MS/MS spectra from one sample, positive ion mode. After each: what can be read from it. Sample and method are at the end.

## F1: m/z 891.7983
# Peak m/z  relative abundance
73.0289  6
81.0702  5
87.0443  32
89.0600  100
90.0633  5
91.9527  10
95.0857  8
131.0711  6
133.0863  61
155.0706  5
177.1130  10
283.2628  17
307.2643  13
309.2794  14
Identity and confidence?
Small ions: 95.0857 C7H11+, 89.0600 C4H9O2+, 87.0443 C4H7O2+, 81.0702 C6H9+, 73.0289 C3H5O2+. Often a marker: 89.0600 (polyethylene glycol unit); isomers are possible. No formula scored well. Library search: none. The spectrum may be mixed. Elutes at 175 s. CE 27.5.

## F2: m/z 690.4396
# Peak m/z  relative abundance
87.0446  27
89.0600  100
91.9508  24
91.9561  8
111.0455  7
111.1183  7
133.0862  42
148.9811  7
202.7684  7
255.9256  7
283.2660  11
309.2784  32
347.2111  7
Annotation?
Small ions: 111.1183 C8H15+, 111.0455 C6H7O2+, 89.0600 C4H9O2+, 87.0446 C4H7O2+. Often a marker: 89.0600 (polyethylene glycol unit); isomers are possible. No formula scored well. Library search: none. The spectrum may be mixed. Elutes at 175 s. CE 27.5.

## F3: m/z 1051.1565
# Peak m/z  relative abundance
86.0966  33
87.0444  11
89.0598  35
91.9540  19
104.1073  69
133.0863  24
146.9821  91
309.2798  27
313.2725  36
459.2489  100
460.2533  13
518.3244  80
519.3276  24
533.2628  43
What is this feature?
Small ions: 104.1073 C5H14NO+, 89.0598 C4H9O2+, 87.0444 C4H7O2+, 86.0966 C5H12N+. Often a marker: 104.1073 (choline), 89.0598 (polyethylene glycol unit), 86.0966 (leucine or isoleucine immonium); isomers are possible. No formula scored well. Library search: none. The spectrum may be mixed. Elutes at 178 s. CE 27.5.

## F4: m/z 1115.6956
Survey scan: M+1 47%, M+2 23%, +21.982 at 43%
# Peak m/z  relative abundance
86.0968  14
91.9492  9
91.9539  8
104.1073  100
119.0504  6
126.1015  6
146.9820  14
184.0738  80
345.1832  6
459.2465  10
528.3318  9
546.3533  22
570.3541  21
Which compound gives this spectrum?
Best ion formula, uncertain: C56H104N2NaO14P2+. The selected precursor is its M+2 isotope peak. Elutes at 180 s. CE 27.5.

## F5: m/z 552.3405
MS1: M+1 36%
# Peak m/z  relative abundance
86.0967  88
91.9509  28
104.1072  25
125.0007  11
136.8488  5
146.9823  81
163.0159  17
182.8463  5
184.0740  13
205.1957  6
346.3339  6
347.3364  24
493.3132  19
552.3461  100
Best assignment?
Small ions: 104.1072 C5H14NO+, 86.0967 C5H12N+. Often a marker: 104.1072 (choline); isomers are possible. No formula scored well. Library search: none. Elutes at 181 s. CE 27.5.

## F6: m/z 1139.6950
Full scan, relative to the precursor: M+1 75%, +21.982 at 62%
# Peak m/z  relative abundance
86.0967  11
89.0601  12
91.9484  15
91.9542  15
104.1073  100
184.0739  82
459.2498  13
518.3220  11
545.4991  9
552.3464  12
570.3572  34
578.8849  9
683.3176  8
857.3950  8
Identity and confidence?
Small ions: 104.1073 C5H14NO+, 89.0601 C4H9O2+, 86.0967 C5H12N+. Often a marker: 104.1073 (choline); isomers are possible. No formula scored well. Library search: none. Elutes at 181 s. CE 27.5.

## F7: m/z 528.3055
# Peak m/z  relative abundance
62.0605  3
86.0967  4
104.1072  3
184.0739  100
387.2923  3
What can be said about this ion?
A weak lead: LPC 19:5, C27H46NO7P, [M+H]+. The spectrum may be mixed. Elutes at 184 s. CE 27.5.
Annotated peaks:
  184.0739 = C5H15NO4P+
  86.0967 = C5H12N+

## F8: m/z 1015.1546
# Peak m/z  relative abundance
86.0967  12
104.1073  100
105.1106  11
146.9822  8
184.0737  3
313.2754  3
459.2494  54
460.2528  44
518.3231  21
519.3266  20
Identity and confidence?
Small ions: 104.1073 C5H14NO+, 86.0967 C5H12N+. Often a marker: 104.1073 (choline); isomers are possible. No formula scored well. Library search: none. Elutes at 186 s. CE 27.5.

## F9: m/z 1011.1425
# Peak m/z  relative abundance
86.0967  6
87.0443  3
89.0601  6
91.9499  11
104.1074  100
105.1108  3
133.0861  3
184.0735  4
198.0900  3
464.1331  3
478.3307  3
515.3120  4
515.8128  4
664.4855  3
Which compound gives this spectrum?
Small ions: 104.1074 C5H14NO+, 89.0601 C4H9O2+, 86.0967 C5H12N+. Often a marker: 104.1074 (choline); isomers are possible. No formula scored well. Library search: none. Elutes at 187 s. CE 27.5.

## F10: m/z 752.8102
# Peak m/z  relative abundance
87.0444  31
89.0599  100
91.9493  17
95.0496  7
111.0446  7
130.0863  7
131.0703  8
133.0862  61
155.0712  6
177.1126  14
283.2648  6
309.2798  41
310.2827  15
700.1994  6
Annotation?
Small ions: 89.0599 C4H9O2+, 87.0444 C4H7O2+. Often a marker: 89.0599 (polyethylene glycol unit); isomers are possible. No formula scored well. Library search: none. Elutes at 190 s. CE 27.5.

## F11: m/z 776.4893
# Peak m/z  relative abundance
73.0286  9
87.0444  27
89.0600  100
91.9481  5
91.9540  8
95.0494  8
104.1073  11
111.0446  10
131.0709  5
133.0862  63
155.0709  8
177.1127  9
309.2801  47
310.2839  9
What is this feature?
Small ions: 104.1073 C5H14NO+, 89.0600 C4H9O2+, 87.0444 C4H7O2+, 73.0286 C3H5O2+. Often a marker: 89.0600 (polyethylene glycol unit); isomers are possible. No formula scored well. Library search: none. The spectrum may be mixed. Elutes at 191 s. CE 27.5.

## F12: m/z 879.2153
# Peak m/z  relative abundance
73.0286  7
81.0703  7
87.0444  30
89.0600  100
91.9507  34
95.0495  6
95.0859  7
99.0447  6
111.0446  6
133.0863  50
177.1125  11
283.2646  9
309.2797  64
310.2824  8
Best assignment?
Small ions: 95.0859 C7H11+, 89.0600 C4H9O2+, 87.0444 C4H7O2+, 81.0703 C6H9+, 73.0286 C3H5O2+. Often a marker: 89.0600 (polyethylene glycol unit); isomers are possible. No formula scored well. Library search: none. The spectrum may be mixed. Elutes at 192 s. CE 27.5.

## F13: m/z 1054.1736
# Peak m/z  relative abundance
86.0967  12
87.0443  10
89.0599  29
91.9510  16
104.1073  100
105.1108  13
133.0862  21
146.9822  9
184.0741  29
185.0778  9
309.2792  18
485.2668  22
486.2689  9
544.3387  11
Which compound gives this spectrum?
Small ions: 104.1073 C5H14NO+, 89.0599 C4H9O2+, 87.0443 C4H7O2+, 86.0967 C5H12N+. Often a marker: 104.1073 (choline), 89.0599 (polyethylene glycol unit); isomers are possible. No formula scored well. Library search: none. The spectrum may be mixed. Elutes at 199 s. CE 27.5.

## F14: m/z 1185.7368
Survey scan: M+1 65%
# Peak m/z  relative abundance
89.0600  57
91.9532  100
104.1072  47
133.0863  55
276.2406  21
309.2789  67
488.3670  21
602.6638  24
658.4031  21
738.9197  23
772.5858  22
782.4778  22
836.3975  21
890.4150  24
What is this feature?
Small ions: 104.1072 C5H14NO+, 89.0600 C4H9O2+. Often a marker: 104.1072 (choline), 89.0600 (polyethylene glycol unit); isomers are possible. No formula scored well. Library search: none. Elutes at 200 s. CE 27.5.

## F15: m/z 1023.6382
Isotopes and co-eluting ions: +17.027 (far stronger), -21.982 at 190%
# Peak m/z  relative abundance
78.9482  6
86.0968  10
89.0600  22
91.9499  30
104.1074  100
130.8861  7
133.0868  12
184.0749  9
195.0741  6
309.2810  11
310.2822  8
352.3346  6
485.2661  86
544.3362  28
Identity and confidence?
Small ions: 104.1074 C5H14NO+, 89.0600 C4H9O2+, 86.0968 C5H12N+. Often a marker: 104.1074 (choline), 89.0600 (polyethylene glycol unit); isomers are possible. No formula scored well. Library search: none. Elutes at 202 s. CE 27.5.

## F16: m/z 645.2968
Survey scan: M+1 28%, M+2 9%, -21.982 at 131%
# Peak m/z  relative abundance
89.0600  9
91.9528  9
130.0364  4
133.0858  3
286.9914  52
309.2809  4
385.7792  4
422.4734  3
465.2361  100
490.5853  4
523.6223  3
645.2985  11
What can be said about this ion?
Precursor loses C6H12O6 to 465.2361. Small ions: 89.0600 C4H9O2+. No formula scored well. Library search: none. Elutes at 227 s. CE 27.5.

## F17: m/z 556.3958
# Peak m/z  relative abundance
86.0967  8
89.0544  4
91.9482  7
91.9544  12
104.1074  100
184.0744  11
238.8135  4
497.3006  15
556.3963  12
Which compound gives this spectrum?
Best ion formula, uncertain: C27H59NO8P+. This ion alone may not settle the call. The spectrum may be mixed. Elutes at 230 s. CE 27.5.
Annotated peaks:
  556.3963 = C27H59NO8P+ precursor
  184.0744 = C5H15NO4P+
  104.1074 = C5H14NO+
  86.0967 = C5H12N+

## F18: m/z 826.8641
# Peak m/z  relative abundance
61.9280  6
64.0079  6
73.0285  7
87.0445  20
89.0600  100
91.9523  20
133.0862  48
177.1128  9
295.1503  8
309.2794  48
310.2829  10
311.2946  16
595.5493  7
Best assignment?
Small ions: 89.0600 C4H9O2+, 87.0445 C4H7O2+, 73.0285 C3H5O2+. Often a marker: 89.0600 (polyethylene glycol unit); isomers are possible. No formula scored well. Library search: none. The spectrum may be mixed. Elutes at 232 s. CE 27.5.

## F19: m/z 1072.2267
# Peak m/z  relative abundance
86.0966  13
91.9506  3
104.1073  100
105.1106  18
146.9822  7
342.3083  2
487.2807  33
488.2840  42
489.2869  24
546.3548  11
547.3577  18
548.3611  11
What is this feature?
Small ions: 104.1073 C5H14NO+, 86.0966 C5H12N+. Often a marker: 104.1073 (choline); isomers are possible. No formula scored well. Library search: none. The spectrum may be mixed. Elutes at 245 s. CE 27.5.

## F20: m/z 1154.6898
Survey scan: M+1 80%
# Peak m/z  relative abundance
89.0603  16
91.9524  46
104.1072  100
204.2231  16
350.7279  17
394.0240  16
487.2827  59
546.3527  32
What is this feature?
Small ions: 104.1072 C5H14NO+, 89.0603 C4H9O2+. Often a marker: 104.1072 (choline), 89.0603 (polyethylene glycol unit); isomers are possible. No formula scored well. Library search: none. Elutes at 250 s. CE 27.5.

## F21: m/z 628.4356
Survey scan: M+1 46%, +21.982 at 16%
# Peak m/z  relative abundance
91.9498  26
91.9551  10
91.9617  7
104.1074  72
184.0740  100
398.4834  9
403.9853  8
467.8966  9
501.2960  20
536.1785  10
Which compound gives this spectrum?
Likely the lipid LPC 26:4 (C34H62NO7P, [M+H]+). Elutes at 272 s. CE 27.5.
Annotated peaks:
  501.2960 = C26H46O7P+
  184.0740 = C5H15NO4P+
  104.1074 = C5H14NO+

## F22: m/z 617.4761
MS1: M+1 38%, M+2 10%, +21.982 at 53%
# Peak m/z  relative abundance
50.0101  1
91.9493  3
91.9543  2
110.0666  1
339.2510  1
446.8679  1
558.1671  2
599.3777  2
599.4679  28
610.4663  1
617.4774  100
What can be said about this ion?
Precursor loses H2O to 599.4679. Candidate ion formulas, none certain: C33H65N2O8+, score 0.18. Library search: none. Elutes at 282 s. CE 27.5.

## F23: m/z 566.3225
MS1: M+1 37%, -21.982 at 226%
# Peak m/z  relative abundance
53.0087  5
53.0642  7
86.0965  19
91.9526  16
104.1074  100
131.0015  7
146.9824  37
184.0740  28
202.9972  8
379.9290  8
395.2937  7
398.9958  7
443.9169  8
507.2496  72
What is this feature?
Likely the lipid LPC 20:4 (C28H50NO7P, [M+Na]+). Elutes at 285 s. CE 27.5.
Annotated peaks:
  507.2496 = C25H41NaO7P+
  146.9824 = C2H5NaO4P+
  104.1074 = C5H14NO+
  86.0965 = C5H12N+

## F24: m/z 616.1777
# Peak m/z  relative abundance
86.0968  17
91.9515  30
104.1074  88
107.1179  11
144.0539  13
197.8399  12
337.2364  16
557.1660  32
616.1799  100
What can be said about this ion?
Small ions: 104.1074 C5H14NO+, 86.0968 C5H12N+. Often a marker: 104.1074 (choline), 86.0968 (leucine or isoleucine immonium); isomers are possible. No formula scored well. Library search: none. The spectrum may be mixed. Elutes at 287 s. CE 27.5.

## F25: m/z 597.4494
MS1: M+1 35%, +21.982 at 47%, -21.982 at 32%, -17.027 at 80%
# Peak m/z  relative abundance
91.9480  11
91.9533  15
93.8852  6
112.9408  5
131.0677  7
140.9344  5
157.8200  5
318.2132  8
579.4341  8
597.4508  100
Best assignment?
Best ion formula, uncertain: C36H62NaO5+. This ion alone may not settle the call. Elutes at 287 s. CE 27.5.

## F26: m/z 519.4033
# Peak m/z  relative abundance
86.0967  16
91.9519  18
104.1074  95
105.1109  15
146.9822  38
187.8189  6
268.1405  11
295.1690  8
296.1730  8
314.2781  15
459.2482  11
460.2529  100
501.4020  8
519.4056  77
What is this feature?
Small ions: 104.1074 C5H14NO+, 86.0967 C5H12N+. Often a marker: 104.1074 (choline), 86.0967 (leucine or isoleucine immonium); isomers are possible. No formula scored well. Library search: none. The spectrum may be mixed. Elutes at 288 s. CE 27.5.

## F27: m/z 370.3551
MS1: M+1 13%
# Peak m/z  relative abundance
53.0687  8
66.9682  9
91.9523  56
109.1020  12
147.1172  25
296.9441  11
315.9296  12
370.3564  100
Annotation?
Best ion formula, uncertain: C27H45+. The selected precursor is its M+1 isotope peak. Elutes at 305 s. CE 27.5.

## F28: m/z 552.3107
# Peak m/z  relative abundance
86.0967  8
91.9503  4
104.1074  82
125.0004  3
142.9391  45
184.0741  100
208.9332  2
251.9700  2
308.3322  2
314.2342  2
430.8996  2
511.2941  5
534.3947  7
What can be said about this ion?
Small ions: 104.1074 C5H14NO+, 86.0967 C5H12N+. Often a marker: 104.1074 (choline); isomers are possible. No formula scored well. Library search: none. The spectrum may be mixed. Elutes at 308 s. CE 27.5.

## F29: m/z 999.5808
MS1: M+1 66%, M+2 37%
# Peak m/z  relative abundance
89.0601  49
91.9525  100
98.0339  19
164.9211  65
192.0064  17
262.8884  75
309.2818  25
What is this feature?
Small ions: 98.0339 C3H4N3O+, 89.0601 C4H9O2+. Often a marker: 89.0601 (polyethylene glycol unit); isomers are possible. No formula scored well. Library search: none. Elutes at 309 s. CE 27.5.

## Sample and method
Organism: Mus musculus
Acquired on: Thermo Q Exactive Orbitrap
Run details: treatment: dimethyl fumarate; medium: high-fat diet; material: blood plasma; diet: HFD
Project: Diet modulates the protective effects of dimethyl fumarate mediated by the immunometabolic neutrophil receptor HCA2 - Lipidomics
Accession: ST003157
